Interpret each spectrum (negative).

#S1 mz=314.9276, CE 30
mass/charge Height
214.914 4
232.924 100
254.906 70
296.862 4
Reads as inorganic or metal-containing ion. RT 23.0 min.

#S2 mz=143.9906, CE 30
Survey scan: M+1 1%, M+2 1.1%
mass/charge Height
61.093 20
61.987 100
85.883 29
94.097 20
Reads as inorganic or metal-containing ion. RT 23.0 min.

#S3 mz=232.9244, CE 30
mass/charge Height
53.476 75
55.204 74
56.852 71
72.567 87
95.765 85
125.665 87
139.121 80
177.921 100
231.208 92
Reads as inorganic or metal-containing ion. This scan alone may not settle the call. RT 23.0 min.

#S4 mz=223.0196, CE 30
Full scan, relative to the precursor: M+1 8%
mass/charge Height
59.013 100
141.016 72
Reads as salt cluster ion (C6H9O6Na2-). RT 23.0 min.

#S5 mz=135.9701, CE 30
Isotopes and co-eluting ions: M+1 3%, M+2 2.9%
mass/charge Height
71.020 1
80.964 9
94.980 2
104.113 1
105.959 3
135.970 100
C2H2NO4S-; most likely C2H3NO4S as [M-H]-. No structure assigned. RT 23.0 min.
Peak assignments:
- 135.970: precursor
- 105.959: CNO3S- loss of CH2O
- 80.964: HO3S- loss of C2HNO

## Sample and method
Sample origin: Mus musculus
Mass spectrometer: Thermo Q Exactive HF-X Orbitrap
Preparation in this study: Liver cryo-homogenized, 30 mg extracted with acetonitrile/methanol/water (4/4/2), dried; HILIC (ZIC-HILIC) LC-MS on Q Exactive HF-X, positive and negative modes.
Run details: genotype: hepatic Pptc7 knockout; method: HILIC negative mode; material: Liver; extract: acetonitrile/methanol/water 4/4/2; treatment: fasting 18 h
Title: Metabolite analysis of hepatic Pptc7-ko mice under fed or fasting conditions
